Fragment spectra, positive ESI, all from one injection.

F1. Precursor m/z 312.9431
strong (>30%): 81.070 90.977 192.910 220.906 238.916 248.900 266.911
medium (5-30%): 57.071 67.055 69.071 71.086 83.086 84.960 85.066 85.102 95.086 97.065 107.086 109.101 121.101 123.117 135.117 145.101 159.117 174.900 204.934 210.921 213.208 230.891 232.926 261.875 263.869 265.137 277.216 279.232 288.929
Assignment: Likely inorganic or metal-containing ion. RT = 29.5 min

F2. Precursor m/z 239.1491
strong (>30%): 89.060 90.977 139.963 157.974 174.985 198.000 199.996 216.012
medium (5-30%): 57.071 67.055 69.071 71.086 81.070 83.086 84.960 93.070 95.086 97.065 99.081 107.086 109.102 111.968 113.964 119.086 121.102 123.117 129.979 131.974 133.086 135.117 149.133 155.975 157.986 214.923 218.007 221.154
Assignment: [M+H]+ of C10H22O6; probably pentaethylene glycol, OCCOCCOCCOCCOCCO or a near isomer. Some main peaks are unassigned, so the spectrum may be mixed. RT = 29.5 min

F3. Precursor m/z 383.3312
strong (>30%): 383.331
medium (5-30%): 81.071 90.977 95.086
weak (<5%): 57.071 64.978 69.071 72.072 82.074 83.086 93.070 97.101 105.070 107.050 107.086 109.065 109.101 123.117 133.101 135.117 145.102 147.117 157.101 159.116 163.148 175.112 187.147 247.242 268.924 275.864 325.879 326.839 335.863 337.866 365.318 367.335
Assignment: C27H43O+; most likely C27H42O as [M+H]+. No structure assigned. Likely class: Steroids and steroid derivatives. RT = 29.5 min.
Ranked candidates for C27H42O [M+H]+: 3,5-cholestadien-7-one, CC(C)CCCC(C)C1CCC2C3C(=O)C=C4C=CCCC4(C)C3CCC12C, p=31%; CC(C)CCCC(C)C1CCC2C3=CC=C4CC(=O)CCC4(C)C3CCC21C, p=15%; CC(C)CCCC(C)C1CCC2C3C(C=O)=C4C=CCCC4(C)C3CCC12C, p=6%; other, p=48%
Annotated peaks: 57.071 = C4H9+; 69.071 = C5H9+; 81.071 = C6H9+; 83.086 = C6H11+; 93.070 = C7H9+; 95.086 = C7H11+; 97.101 = C7H13+; 105.070 = C8H9+; 107.050 = C7H7O+; 107.086 = C8H11+; 109.065 = C7H9O+; 109.101 = C8H13+; 123.117 = C9H15+; 133.101 = C10H13+; 135.117 = C10H15+; 145.102 = C11H13+; 147.117 = C11H15+; 157.101 = C12H13+; 159.116 = C12H15+; 163.148 = C12H19+; 175.112 = C12H15O+; 247.242 = C18H31+; 383.331 = precursor

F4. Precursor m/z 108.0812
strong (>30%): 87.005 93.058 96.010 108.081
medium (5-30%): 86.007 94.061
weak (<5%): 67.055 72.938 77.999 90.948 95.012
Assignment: Ion formula C7H10N+; adduct and structure open. Some main peaks are unassigned, so the spectrum may be mixed. RT = 29.5 min

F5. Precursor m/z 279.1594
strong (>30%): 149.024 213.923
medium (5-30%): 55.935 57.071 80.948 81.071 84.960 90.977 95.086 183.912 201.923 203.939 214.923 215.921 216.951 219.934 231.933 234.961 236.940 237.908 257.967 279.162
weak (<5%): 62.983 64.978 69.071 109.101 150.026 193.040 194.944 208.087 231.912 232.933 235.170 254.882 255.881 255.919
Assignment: Best ion formula, uncertain: C16H23O4+. The call may need more than this one scan. Some main peaks are unassigned, so the spectrum may be mixed. RT = 29.5 min

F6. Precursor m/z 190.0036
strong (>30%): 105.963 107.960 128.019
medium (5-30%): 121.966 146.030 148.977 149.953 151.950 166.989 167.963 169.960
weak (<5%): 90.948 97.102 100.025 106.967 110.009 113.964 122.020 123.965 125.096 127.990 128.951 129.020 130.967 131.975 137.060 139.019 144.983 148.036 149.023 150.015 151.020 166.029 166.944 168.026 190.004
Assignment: Likely inorganic or metal-containing ion. RT = 29.5 min

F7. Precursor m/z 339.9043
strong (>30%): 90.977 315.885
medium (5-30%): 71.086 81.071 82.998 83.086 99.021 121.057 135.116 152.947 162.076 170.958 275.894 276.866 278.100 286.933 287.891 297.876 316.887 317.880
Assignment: Likely inorganic or metal-containing ion. RT = 29.5 min

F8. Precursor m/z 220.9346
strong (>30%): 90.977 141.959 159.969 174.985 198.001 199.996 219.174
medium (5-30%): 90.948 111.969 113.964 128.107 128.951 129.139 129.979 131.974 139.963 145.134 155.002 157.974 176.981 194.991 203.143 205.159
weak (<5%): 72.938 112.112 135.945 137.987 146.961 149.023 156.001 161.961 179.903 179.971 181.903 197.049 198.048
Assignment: Not annotated. RT = 29.5 min

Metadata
Sample origin: Streptomyces nojiriensis
Acquired on: Q Exactive HF
Study design: Test upload of LC-MS data from Streptomyces nojiriensis, strain JCM3382, with three runs that appear to be replicates.
Strain: JCM3382
Study: Test upload 20210730 test Data set
